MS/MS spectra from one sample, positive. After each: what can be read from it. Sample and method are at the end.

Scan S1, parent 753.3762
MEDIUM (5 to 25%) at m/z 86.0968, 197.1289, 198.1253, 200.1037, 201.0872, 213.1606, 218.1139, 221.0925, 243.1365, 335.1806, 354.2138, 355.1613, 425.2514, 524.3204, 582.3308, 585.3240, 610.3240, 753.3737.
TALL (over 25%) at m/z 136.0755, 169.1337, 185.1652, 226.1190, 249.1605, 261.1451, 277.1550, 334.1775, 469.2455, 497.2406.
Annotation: Low-mass fragments fit 169.1337 C9H17N2O+, 136.0755 C8H10NO+, 86.0968 C5H12N+. Formula: undetermined. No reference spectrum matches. Eluted at 238 s.

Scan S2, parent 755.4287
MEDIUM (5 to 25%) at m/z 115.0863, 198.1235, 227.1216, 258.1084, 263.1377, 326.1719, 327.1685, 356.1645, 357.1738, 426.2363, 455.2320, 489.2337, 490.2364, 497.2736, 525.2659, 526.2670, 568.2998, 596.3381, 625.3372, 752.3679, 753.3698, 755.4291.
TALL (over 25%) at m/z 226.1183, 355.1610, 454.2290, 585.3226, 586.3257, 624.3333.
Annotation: Ion C34H59N8O11+, likely [M+H]+ of C34H58N8O11; structure open. (p = 0.90). Eluted at 242 s.
Peaks: m/z 115.0863 C5H11N2O+; m/z 198.1235 C9H16N3O2+; m/z 226.1183 C10H16N3O3+; m/z 263.1377 C14H19N2O3+; m/z 497.2736 C26H41O9+; m/z 525.2659 C23H37N6O8+; m/z 568.2998 C31H42N3O7+; m/z 585.3226 C26H45N6O9+; m/z 596.3381 C27H46N7O8+; m/z 624.3333 C28H46N7O9+; m/z 755.4291 C34H59N8O11+ precursor

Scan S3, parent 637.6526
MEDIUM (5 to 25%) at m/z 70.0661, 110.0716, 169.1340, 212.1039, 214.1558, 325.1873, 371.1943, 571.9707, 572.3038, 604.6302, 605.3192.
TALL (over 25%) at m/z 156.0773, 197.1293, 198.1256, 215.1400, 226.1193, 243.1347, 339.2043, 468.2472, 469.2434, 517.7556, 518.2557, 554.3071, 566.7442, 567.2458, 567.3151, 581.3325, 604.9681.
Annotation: Low-mass fragments fit 169.1340 C9H17N2O+. Formula: undetermined. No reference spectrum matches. Eluted at 239 s.

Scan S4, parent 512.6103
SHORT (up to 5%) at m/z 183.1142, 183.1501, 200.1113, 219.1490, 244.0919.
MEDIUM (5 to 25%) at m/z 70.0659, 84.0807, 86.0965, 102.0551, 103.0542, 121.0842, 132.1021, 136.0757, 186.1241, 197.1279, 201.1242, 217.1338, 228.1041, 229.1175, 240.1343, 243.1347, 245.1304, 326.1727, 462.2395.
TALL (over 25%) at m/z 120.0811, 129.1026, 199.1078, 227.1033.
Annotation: Low-mass fragments fit 136.0757 C8H10NO+, 132.1021 C6H14NO2+, 120.0811 C8H10N+, 103.0542 C8H7+, 102.0551 C4H8NO2+, 86.0965 C5H12N+, 84.0807 C5H10N+. Formula: undetermined. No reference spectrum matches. Eluted at 239 s.

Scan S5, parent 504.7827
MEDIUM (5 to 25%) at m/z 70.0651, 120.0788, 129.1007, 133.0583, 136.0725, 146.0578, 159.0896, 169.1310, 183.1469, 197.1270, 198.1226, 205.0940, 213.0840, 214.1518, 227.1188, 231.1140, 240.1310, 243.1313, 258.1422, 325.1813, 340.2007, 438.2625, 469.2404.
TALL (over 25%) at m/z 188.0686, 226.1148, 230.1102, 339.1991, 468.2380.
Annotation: Low-mass fragments fit 70.0651 C4H8N+. Formula: undetermined. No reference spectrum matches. Eluted at 246 s.

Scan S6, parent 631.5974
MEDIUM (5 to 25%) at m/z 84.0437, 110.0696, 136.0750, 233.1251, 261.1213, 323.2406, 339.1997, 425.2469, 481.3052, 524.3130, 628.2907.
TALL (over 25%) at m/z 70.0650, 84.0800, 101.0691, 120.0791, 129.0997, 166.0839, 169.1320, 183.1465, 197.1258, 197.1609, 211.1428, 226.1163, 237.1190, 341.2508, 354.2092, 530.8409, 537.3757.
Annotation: Low-mass fragments fit 84.0800 C5H10N+, 84.0437 C4H6NO+, 70.0650 C4H8N+. Formula: undetermined. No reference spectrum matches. Eluted at 245 s.

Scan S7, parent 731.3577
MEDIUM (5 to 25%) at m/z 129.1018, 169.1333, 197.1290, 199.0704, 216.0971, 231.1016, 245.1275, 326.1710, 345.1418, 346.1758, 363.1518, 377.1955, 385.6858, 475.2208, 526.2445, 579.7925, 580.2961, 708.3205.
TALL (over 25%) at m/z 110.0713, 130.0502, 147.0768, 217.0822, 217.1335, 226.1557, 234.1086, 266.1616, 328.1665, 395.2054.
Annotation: Low-mass fragments fit 169.1333 C9H17N2O+, 130.0502 C5H8NO3+, 110.0713 C5H8N3+. Formula: undetermined. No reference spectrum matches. Eluted at 237 s.

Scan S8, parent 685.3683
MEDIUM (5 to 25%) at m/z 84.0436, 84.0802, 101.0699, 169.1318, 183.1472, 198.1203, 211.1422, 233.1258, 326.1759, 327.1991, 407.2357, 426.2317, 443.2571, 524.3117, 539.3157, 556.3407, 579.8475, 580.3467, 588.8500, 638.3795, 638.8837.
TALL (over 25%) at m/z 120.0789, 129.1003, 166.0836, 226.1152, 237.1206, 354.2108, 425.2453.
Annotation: Low-mass fragments fit 84.0802 C5H10N+, 84.0436 C4H6NO+. Formula: undetermined. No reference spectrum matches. Eluted at 244 s.

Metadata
Source given for the study: food fermentation metagenome
MS platform: maXis
Study design: Untargeted metabolomics of a wide range of commercial cheeses from the Global FoodOmics project, extracted with ethanol. The design compares cheese types and styles, with blanks and standards as controls.
Preparation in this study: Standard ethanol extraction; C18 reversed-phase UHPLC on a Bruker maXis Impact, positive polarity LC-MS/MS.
Food category: Cheese_cow_soft_bloomy
Method: C18 RP-UHPLC, positive, maXis Impact
Material: bloomy cheese
Extract: ethanol
Study: GFOP - Food - Plate7 cheese
Tags: Global FoodOmics Food cheese untargeted
Repository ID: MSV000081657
